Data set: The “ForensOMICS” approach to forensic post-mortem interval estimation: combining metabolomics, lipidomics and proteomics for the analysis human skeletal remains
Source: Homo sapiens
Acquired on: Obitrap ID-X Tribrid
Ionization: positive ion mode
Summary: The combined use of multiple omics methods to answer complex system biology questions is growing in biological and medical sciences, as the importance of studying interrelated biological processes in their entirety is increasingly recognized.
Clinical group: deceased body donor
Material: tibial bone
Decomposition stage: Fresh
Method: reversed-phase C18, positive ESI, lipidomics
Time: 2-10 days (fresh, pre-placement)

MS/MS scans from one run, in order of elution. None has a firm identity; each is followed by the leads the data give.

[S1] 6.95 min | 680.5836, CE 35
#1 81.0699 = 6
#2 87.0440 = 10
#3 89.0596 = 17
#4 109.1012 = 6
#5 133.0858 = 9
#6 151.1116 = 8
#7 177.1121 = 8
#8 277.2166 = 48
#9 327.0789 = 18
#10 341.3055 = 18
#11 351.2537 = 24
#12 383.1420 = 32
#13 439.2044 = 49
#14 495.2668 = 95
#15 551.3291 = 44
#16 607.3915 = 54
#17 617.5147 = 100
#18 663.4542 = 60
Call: Best ion formula, uncertain: C41H78NO6+.

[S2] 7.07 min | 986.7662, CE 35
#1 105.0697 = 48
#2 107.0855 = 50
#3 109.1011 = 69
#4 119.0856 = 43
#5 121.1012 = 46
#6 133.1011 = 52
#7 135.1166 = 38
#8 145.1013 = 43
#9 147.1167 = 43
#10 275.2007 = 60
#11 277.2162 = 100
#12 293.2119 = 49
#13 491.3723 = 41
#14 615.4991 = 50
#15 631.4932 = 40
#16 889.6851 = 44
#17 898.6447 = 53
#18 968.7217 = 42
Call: Small ions: 147.1167 C11H15+, 145.1013 C11H13+, 135.1166 C10H15+, 133.1011 C10H13+, 121.1012 C9H13+, 119.0856 C9H11+, 109.1011 C8H13+, 107.0855 C8H11+, 105.0697 C8H9+. No confident formula. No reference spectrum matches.

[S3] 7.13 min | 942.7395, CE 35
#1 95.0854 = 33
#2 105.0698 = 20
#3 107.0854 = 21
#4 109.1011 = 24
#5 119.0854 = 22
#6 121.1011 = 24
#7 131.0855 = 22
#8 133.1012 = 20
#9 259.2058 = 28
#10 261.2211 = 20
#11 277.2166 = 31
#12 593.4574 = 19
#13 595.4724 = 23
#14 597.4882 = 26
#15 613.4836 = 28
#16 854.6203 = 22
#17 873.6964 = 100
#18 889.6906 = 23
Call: Small ions: 133.1012 C10H13+, 131.0855 C10H11+, 121.1011 C9H13+, 119.0854 C9H11+, 109.1011 C8H13+, 107.0854 C8H11+, 105.0698 C8H9+, 95.0854 C7H11+. No confident formula. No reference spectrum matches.

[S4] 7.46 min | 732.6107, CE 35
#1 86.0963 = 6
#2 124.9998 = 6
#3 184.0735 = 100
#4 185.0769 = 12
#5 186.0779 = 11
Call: Composition C41H84N2O6P+; not identified further. Class: Sphingolipids. What was isolated is the M+1 isotope of that ion.

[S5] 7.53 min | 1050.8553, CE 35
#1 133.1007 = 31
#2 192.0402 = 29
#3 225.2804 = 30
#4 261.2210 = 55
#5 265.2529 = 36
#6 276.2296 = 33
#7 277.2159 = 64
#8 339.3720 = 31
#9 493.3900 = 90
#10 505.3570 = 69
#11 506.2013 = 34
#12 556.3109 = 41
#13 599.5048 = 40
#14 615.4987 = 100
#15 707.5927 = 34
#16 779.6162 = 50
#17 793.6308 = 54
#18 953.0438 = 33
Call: Small ions: 133.1007 C10H13+. No confident formula. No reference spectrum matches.

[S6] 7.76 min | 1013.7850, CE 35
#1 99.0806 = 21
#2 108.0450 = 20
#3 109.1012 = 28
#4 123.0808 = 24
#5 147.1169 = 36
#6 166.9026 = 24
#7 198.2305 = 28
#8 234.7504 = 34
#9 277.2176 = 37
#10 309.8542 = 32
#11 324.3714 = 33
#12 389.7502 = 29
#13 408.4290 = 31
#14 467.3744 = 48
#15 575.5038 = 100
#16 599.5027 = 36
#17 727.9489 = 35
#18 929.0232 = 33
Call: Small ions: 147.1169 C11H15+, 123.0808 C8H11O+, 109.1012 C8H13+, 99.0806 C6H11O+. No confident formula. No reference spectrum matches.

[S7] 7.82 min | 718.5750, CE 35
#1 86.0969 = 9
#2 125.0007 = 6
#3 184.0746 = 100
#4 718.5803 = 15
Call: Ion C40H81NO7P+, likely [M+H]+ of C40H80NO7P; structure open. Class: Glycerophospholipids. A better scan would help confirm this.
Fragment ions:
- 86.0969 = C5H12N+
- 125.0007 = C2H6O4P+
- 184.0746 = C12H10NO+
- 718.5803 = C40H81NO7P+ (precursor)

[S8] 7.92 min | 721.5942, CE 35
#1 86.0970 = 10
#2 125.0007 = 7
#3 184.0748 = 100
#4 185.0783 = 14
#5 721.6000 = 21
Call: Composition C40H83NO7P+; not identified further. Class: Glycerophospholipids. What was isolated is the M+1 isotope of that ion. The spectrum may be mixed.

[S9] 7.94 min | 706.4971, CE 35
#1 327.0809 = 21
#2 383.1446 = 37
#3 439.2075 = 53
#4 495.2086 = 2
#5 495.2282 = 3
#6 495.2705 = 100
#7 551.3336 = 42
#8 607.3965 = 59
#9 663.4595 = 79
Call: No confident formula. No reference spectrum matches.

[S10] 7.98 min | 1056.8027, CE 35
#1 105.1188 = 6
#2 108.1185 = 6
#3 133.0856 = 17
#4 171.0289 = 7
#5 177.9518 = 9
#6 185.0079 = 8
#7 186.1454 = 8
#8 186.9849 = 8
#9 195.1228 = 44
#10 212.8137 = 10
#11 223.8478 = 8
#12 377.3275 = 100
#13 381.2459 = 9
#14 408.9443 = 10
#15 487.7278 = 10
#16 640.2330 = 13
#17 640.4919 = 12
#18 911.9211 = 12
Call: Small ions: 171.0289 C7H7O5+, 133.0856 C6H13O3+. Possible markers: 133.0856 (polyethylene glycol unit). No confident formula. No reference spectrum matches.

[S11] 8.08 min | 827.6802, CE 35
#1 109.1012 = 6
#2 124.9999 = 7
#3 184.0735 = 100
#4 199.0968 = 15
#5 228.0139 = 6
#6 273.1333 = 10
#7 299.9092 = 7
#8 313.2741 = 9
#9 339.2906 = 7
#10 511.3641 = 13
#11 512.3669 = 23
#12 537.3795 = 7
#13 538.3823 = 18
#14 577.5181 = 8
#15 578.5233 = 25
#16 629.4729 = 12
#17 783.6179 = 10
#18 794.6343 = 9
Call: Small ions: 109.1012 C8H13+. No confident formula. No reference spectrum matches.

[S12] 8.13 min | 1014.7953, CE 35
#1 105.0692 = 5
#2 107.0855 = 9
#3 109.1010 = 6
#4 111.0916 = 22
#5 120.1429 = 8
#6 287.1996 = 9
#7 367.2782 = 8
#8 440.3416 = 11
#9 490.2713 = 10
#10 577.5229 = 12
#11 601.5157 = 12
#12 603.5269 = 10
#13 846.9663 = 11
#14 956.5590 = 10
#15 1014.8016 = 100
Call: Small ions: 111.0916 C6H11N2+, 109.1010 C8H13+, 107.0855 C8H11+, 105.0692 C8H9+. No confident formula. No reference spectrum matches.

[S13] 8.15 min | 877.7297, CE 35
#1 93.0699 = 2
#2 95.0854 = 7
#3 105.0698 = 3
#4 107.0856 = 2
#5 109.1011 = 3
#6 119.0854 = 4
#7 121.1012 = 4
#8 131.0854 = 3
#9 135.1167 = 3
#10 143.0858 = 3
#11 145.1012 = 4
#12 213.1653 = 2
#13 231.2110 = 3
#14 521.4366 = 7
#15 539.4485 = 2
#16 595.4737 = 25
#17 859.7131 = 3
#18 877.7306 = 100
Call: Best ion formula, uncertain: C57H97O6+.
Fragment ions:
- 93.0699 = C7H9+
- 95.0854 = C7H11+
- 105.0698 = C8H9+
- 107.0856 = C8H11+
- 109.1011 = C8H13+
- 119.0854 = C9H11+
- 121.1012 = C9H13+
- 131.0854 = C10H11+
- 135.1167 = C10H15+
- 143.0858 = C11H11+
- 145.1012 = C11H13+
- 231.2110 = C17H27+
- 521.4366 = C36H57O2+
- 595.4737 = C39H63O4+
- 877.7306 = C57H97O6+ (precursor)

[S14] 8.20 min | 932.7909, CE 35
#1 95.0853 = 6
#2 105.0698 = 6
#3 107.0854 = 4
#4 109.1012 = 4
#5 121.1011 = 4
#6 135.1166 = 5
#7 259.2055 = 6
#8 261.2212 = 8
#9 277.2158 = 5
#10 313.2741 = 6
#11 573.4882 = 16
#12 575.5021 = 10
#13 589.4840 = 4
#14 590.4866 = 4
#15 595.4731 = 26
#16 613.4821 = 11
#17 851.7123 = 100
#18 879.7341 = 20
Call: Small ions: 105.0698 C8H9+, 95.0853 C7H11+. No confident formula. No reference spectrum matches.

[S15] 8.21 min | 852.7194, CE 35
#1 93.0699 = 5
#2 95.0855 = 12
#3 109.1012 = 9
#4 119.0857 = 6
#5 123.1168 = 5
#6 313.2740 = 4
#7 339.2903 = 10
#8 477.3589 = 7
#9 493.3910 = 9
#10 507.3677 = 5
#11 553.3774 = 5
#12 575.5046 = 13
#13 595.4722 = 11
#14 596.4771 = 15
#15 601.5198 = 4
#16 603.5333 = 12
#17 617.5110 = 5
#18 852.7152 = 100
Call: Best ion formula, uncertain: C55H95O6+. The spectrum may be mixed.

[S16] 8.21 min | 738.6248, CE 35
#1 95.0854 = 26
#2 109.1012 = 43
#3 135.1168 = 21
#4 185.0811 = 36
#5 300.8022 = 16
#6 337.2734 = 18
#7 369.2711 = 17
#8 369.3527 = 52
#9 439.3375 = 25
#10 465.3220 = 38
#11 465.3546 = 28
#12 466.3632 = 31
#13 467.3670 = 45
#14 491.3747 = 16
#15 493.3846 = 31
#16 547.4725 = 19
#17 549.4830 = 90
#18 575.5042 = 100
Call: Best ion formula, uncertain: C44H84NO7+.

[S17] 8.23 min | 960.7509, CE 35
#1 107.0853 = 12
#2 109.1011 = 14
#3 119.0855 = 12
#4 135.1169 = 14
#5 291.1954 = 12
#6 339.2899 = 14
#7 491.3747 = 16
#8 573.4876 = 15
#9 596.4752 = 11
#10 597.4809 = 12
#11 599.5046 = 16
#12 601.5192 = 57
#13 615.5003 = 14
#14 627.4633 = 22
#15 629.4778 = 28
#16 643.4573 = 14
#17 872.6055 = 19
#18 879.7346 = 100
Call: Small ions: 135.1169 C10H15+, 119.0855 C9H11+, 109.1011 C8H13+, 107.0853 C8H11+. No confident formula. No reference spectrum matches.

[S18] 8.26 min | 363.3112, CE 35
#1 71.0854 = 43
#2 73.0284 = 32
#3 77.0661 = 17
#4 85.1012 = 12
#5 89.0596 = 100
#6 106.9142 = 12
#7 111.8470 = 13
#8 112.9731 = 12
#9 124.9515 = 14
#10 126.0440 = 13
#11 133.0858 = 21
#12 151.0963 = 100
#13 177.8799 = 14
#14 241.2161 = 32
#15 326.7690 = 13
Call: Ion C20H43O5+, likely [M+H]+ of C20H42O5; structure open.
Fragment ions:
- 71.0854 = C5H11+
- 73.0284 = C3H5O2+
- 85.1012 = C6H13+
- 151.0963 = C6H15O4+
Possible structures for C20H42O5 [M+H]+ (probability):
- 3,6,9,12-Tetraoxatetracosan-1-ol, CCCCCCCCCCCCOCCOCCOCCOCCO: 17%
- something else: 83%

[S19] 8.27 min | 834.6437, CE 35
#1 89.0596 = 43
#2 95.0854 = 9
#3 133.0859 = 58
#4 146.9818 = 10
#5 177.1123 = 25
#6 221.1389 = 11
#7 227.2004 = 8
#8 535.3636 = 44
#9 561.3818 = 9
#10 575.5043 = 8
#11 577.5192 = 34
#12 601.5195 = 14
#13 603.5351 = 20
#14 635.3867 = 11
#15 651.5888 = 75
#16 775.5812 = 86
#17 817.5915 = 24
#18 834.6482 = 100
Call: Small ions: 133.0859 C6H13O3+, 95.0854 C7H11+, 89.0596 C4H9O2+. Possible markers: 133.0859 (polyethylene glycol unit), 89.0596 (polyethylene glycol unit). No confident formula. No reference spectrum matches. The spectrum may be mixed.

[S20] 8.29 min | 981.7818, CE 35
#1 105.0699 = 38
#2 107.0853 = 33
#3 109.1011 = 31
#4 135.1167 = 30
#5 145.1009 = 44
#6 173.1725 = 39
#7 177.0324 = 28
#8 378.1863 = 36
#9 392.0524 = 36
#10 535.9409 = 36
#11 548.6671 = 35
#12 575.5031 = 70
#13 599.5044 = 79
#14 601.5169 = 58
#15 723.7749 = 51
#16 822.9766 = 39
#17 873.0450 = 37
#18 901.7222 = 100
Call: Small ions: 145.1009 C11H13+, 135.1167 C10H15+, 109.1011 C8H13+, 107.0853 C8H11+, 105.0699 C8H9+. No confident formula. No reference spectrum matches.

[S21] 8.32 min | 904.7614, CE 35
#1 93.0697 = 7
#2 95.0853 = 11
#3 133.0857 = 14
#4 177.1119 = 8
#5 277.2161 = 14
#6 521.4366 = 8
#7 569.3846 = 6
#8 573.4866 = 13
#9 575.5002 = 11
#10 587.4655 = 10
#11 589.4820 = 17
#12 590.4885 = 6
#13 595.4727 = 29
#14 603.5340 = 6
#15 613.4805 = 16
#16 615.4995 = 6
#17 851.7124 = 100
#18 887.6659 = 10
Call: Best ion formula, uncertain: C55H102NO8+. The spectrum may be mixed.
Fragment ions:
- 93.0697 = C7H9+
- 95.0853 = C7H11+
- 277.2161 = C18H29O2+
- 573.4866 = C37H65O4+
- 587.4655 = C37H63O5+
- 589.4820 = C37H65O5+
- 603.5340 = C39H71O4+
- 615.4995 = C39H67O5+
- 851.7124 = C55H95O6+

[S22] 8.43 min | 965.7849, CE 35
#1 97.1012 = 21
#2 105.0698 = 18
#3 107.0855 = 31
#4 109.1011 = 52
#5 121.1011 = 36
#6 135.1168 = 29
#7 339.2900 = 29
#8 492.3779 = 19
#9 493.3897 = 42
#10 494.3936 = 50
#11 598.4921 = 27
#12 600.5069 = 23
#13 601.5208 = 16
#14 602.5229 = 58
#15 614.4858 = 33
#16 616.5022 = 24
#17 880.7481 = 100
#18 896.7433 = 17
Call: Small ions: 135.1168 C10H15+, 121.1011 C9H13+, 109.1011 C8H13+, 107.0855 C8H11+, 105.0698 C8H9+, 97.1012 C7H13+. No confident formula. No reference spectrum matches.

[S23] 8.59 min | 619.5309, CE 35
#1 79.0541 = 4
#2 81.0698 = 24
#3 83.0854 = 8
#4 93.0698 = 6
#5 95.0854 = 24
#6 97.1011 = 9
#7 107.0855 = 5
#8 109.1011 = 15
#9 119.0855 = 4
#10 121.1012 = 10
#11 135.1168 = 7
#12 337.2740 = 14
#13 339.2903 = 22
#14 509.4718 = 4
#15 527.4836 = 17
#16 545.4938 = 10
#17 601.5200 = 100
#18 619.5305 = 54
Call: Best ion formula, uncertain: C39H71O5+.
Fragment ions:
- 79.0541 = C6H7+
- 81.0698 = C6H9+
- 83.0854 = C6H11+
- 93.0698 = C7H9+
- 95.0854 = C7H11+
- 97.1011 = C7H13+
- 107.0855 = C8H11+
- 109.1011 = C8H13+
- 119.0855 = C9H11+
- 121.1012 = C9H13+
- 135.1168 = C10H15+
- 337.2740 = C21H37O3+
- 339.2903 = C21H39O3+
- 509.4718 = C36H61O+
- 527.4836 = C36H63O2+
- 545.4938 = C36H65O3+
- 601.5200 = C39H69O4+
- 619.5305 = C39H71O5+ (precursor)

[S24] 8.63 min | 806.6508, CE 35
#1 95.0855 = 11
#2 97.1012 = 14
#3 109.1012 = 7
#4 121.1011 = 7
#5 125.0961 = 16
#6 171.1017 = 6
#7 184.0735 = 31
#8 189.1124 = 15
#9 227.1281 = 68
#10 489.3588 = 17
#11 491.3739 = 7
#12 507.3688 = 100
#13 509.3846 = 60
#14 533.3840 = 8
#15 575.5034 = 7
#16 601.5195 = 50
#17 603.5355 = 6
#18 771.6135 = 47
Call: Losses from the precursor: H2O + NH3 to 771.6135. Small ions: 171.1017 C9H15O3+, 125.0961 C8H13O+, 121.1011 C9H13+, 109.1012 C8H13+, 97.1012 C7H13+, 95.0855 C7H11+. No confident formula. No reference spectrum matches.

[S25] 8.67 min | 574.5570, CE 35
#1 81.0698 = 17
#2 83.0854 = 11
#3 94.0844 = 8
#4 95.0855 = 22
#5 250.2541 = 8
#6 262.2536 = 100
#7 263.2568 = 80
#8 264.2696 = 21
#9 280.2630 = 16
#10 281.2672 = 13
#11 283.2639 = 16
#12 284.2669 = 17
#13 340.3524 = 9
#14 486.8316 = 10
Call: Best ion formula, uncertain: C38H72NO2+.
Fragment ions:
- 81.0698 = C6H9+
- 83.0854 = C6H11+
- 95.0855 = C7H11+
- 262.2536 = C18H32N+
- 280.2630 = C18H34NO+
- 283.2639 = C18H35O2+
